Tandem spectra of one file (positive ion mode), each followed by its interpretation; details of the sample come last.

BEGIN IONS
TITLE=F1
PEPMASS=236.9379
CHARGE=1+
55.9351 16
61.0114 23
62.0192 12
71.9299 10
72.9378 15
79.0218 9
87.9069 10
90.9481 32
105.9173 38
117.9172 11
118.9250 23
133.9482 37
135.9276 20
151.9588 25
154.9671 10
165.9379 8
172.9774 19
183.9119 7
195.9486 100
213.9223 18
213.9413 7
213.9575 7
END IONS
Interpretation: Likely inorganic or metal-containing ion. Retention time: 874 s.

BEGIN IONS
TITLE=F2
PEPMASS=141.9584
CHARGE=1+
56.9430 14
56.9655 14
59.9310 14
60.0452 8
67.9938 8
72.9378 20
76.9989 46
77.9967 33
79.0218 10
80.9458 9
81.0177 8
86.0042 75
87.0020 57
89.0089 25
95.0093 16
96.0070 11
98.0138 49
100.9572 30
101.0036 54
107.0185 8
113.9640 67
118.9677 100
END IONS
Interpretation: Likely inorganic or metal-containing ion. A better scan would help confirm this. Retention time: 893 s.

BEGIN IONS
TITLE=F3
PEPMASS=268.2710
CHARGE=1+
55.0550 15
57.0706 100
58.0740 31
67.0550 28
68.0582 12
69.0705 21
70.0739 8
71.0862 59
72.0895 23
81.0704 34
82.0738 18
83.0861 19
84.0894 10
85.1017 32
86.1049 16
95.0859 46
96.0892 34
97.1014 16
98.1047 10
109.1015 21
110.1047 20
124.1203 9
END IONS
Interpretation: Ion formula probably C18H35O+. The selected precursor is its M+1 isotope peak. Retention time: 931 s.

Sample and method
The study covers: Bacteroides thetaiotaomicron VPI-5482, Bacteroides vulgatus ATCC 8482, Akkermansia muciniphila ATCC BAA-835
Instrument: Q Exactive
Method: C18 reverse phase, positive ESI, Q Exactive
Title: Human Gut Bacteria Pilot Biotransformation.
Tags: biotransformation, hamburger
